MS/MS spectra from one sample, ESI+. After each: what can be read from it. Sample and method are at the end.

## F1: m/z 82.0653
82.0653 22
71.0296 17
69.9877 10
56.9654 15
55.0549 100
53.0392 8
Tentative composition C5H8N+. Estimated probability 0.64. tR 2.6 min. CE 30.
Peak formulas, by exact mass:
82.0653 precursor
55.0549 C4H7+ loss of HCN
53.0392 C4H5+ loss of CH3N

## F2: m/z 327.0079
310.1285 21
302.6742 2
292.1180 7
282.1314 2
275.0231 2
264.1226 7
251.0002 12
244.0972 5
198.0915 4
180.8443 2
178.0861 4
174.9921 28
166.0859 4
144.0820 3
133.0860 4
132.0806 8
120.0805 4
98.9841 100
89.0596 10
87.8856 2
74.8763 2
Tentative composition C9H19Cl3O4P+. A better scan would help confirm this. Estimated probability 0.86. tR 2.7 min. CE 30.
Structure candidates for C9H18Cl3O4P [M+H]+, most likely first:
Tris(1-chloro-2-propyl)phosphate, CC(CCl)OP(=O)(OC(C)CCl)OC(C)CCl, p=0.28
Tris(2-chloropropyl) phosphate, CC(Cl)COP(=O)(OCC(C)Cl)OCC(C)Cl, p=0.03
not listed, p=0.69

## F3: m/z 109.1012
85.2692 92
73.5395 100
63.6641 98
Tentative composition C8H13+. May be an in-source fragment. Much of the strong signal is not assigned to this ion. tR 2.6 min. CE 30.

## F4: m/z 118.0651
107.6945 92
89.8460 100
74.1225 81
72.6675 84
Tentative composition C8H8N+. May be an in-source fragment. Much of the strong signal is not assigned to this ion. The spectrum may be mixed. tR 2.6 min. CE 30.

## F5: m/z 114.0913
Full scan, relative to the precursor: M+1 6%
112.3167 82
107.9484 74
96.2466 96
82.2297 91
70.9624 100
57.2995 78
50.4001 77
Composition C6H12NO+; not identified further. Another ion of the same compound would help confirm this. Much of the strong signal is not assigned to this ion. tR 2.7 min. CE 30.

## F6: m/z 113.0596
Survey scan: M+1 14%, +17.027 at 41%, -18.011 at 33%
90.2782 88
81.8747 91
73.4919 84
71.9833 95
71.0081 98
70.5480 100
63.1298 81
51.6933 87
Tentative composition C6H9O2+. Much of the strong signal is not assigned to this ion. tR 2.6 min. CE 30.

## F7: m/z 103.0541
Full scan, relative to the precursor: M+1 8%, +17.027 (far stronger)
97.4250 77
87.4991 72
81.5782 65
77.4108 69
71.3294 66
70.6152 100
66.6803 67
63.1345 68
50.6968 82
Composition C8H7+; not identified further. May be an in-source fragment. Much of the strong signal is not assigned to this ion. tR 2.6 min. CE 30.

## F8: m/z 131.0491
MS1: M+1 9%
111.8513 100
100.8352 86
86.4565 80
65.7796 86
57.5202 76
Tentative composition C9H7O+. A better scan would help confirm this. Much of the strong signal is not assigned to this ion. tR 2.7 min. CE 30.

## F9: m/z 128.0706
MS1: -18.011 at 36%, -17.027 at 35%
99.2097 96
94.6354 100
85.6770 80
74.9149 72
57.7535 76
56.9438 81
Composition C6H10NO2+; not identified further. Another ion of the same compound would help confirm this. Much of the strong signal is not assigned to this ion. tR 2.7 min. CE 30.

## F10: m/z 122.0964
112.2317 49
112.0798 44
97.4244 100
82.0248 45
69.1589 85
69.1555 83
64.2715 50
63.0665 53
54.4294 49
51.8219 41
Tentative composition C8H12N+. Much of the strong signal is not assigned to this ion. The spectrum may be mixed. tR 2.7 min. CE 30.

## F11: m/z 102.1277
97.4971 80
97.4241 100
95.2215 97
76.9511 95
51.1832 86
Tentative composition C6H16N+. A better scan would help confirm this. Much of the strong signal is not assigned to this ion. The spectrum may be mixed. tR 2.7 min. CE 30.

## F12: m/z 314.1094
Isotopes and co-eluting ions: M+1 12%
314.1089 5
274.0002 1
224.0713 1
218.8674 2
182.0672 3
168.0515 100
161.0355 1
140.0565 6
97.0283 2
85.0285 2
Tentative composition C11H16N5O6+. A better scan would help confirm this. Estimated probability 0.75. tR 2.7 min. CE 30.
Peak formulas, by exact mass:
314.1089 precursor
168.0515 C5H6N5O2+

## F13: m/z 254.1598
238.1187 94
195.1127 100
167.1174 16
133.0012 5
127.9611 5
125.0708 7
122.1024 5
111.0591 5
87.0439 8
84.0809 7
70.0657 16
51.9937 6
Tentative composition C10H24NO6+. This spectrum alone may not be enough to confirm it. Much of the strong signal is not assigned to this ion. tR 2.7 min. CE 30.

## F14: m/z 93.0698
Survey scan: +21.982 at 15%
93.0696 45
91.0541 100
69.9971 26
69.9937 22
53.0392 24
Composition C7H9+; not identified further. tR 2.6 min. CE 30.

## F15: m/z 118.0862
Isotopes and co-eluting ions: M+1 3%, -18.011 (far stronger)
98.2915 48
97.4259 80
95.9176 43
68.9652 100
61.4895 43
Tentative composition C5H12NO2+. A better scan would help confirm this. Much of the strong signal is not assigned to this ion. tR 2.6 min. CE 30.

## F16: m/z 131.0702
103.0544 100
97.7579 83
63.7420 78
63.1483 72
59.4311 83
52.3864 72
Tentative composition C6H11O3+. A better scan would help confirm this. Much of the strong signal is not assigned to this ion. The spectrum may be mixed. tR 2.6 min. CE 30.

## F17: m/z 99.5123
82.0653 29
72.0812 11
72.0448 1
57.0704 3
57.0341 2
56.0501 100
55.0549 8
Formula: undetermined. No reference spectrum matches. The spectrum may be mixed. tR 2.6 min. CE 30.

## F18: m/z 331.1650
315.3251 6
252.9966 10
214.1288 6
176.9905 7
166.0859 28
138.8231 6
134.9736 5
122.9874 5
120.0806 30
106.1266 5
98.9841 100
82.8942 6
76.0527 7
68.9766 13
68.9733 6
Composition C18H23N2O4+; not identified further. Much of the strong signal is not assigned to this ion. tR 2.6 min. CE 30.

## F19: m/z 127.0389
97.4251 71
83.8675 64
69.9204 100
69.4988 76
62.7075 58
Tentative composition C6H7O3+. A better scan would help confirm this. Much of the strong signal is not assigned to this ion. The spectrum may be mixed. tR 2.7 min. CE 30.

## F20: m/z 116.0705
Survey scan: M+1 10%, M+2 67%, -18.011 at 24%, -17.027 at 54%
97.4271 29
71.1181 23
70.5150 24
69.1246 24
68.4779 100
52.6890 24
Tentative composition C5H10NO2+. A better scan would help confirm this. Much of the strong signal is not assigned to this ion. tR 2.7 min. CE 30.

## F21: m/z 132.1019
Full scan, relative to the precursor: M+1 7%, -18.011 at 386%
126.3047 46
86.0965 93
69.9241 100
Composition C6H14NO2+; not identified further. A better scan would help confirm this. Much of the strong signal is not assigned to this ion. tR 2.7 min. CE 30.

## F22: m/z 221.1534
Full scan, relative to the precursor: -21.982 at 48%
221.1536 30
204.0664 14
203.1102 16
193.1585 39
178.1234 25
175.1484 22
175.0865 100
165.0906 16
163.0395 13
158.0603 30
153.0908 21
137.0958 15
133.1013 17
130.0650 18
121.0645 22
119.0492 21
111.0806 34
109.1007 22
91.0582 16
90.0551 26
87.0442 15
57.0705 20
Ion C14H21O2+, likely [M+H]+ of C14H20O2; structure open. Estimated probability 0.72. tR 2.7 min. CE 30.
Structure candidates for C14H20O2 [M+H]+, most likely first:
2,6-Di-tert-butyl-1,4-benzoquinone, CC(C)(C)C1=CC(=O)C=C(C(C)(C)C)C1=O, p=0.30
3,5-Di-tert-butyl-o-benzoquinone, CC(C)(C)C1=CC(=O)C(=O)C(C(C)(C)C)=C1, p=0.09
CC(C)(C)C1=CC(=O)C(C(C)(C)C)=CC1=O, p=0.04
O=C1C2(CCCCC2)C(=O)C12CCCCC2, p=0.03
not listed, p=0.54
Peak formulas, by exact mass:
221.1536 precursor
193.1585 C13H21O+ loss of CO
175.1484 C13H19+ loss of CH2O2
165.0906 C10H13O2+ loss of C4H8
153.0908 C9H13O2+ loss of C5H8
137.0958 C9H13O+ loss of C5H8O
121.0645 C8H9O+
119.0492 C8H7O+
111.0806 C7H11O+
109.1007 C8H13+
87.0442 C4H7O2+
57.0705 C4H9+

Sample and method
Acquired on: Thermo Scientific Q Exactive Plus
Accession: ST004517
